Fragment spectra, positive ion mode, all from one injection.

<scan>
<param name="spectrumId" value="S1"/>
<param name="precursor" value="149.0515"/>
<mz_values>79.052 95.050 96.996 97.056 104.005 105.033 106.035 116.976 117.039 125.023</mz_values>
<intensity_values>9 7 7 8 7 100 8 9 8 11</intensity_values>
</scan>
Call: No annotation. RT = 67 s

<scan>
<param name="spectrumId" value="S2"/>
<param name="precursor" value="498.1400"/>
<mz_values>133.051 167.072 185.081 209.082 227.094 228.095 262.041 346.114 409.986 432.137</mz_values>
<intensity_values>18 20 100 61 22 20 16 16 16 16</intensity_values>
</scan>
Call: Not annotated. RT = 125 s

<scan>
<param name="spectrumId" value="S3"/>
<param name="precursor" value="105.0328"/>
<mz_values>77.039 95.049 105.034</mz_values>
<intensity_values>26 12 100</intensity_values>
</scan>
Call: The ion is C7H5O+. This scan alone may not settle the call. RT = 171 s.
Candidates for C7H4O [M+H]+, with the chance of each: bicyclo[3.1.0]hexa-1,3,5-triene-2-carbaldehyde, O=Cc1ccc2cc1-2 0.21; bicyclo[2.2.1]hepta-1(6),3,5-trien-2-one, O=C1C=C2C=C=C1C2 0.07; hept-1-en-3,5-diyn-1-one, CC#CC#CC=C=O 0.04; something else 0.68
Peaks: 77.039 C6H5+ (CO lost); 105.034 C7H5O+ precursor

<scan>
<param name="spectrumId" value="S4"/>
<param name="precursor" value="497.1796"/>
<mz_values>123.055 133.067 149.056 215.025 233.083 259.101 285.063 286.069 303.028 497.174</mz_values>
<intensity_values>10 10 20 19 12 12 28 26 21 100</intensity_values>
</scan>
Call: No confident match or formula. RT = 186 s

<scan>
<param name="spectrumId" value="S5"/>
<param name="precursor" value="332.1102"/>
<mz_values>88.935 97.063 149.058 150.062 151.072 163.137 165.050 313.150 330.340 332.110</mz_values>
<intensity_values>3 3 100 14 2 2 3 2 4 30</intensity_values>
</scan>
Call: Unknown. RT = 204 s

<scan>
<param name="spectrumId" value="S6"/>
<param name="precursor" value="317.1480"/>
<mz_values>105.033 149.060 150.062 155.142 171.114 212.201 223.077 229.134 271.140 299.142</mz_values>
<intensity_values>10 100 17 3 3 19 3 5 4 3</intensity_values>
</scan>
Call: Candidate ion formulas, none certain: C17H21N2O4+ (45% of fragment height). RT = 232 s

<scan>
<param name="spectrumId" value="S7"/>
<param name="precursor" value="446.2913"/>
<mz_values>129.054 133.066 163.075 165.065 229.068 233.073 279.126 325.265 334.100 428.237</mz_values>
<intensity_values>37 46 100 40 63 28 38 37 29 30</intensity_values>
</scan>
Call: Ion formula probably C26H40NO5+. This scan alone may not settle the call. Much of the strong signal is not assigned to this ion. RT = 265 s

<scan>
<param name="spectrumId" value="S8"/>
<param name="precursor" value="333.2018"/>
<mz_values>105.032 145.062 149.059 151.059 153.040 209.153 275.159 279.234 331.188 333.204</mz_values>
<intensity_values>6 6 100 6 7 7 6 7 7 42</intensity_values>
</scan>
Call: Ion formula probably C18H30NaO4+. This scan alone may not settle the call. RT = 291 s.
Peaks: 105.032 C5H6NaO+; 145.062 C8H10NaO+ (C10H20O3 lost); 149.059 C9H9O2+ (C9H21NaO2 lost); 209.153 C13H21O2+ (C5H9NaO2 lost); 333.204 C18H30NaO4+ precursor

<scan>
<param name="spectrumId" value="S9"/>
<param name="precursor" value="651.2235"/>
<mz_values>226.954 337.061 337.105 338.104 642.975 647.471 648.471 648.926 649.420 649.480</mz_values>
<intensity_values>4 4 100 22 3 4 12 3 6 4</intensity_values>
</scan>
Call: Ion formula probably C36H36NaO10+. RT = 449 s

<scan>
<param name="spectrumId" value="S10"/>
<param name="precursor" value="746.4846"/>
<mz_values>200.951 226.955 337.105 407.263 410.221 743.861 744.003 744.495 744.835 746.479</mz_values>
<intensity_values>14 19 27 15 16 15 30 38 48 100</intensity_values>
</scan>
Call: Ion formula probably C42H68NO10+. RT = 494 s

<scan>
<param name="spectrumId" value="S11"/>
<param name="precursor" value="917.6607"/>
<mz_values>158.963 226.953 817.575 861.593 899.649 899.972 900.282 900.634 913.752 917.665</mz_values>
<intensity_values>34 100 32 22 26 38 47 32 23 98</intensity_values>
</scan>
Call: Losses from the precursor: NH3 to 900.634, H2O to 899.649, C4H8 to 861.593. RT = 630 s

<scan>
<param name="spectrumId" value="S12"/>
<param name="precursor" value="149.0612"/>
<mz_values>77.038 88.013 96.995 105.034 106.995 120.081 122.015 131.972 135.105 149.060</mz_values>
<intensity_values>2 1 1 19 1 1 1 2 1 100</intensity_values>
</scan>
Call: No confident match or formula. RT = 717 s

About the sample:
Species: Homo sapiens
MS platform: maXis
Sample metadata: material: feces
Data set: Danone fermentation study
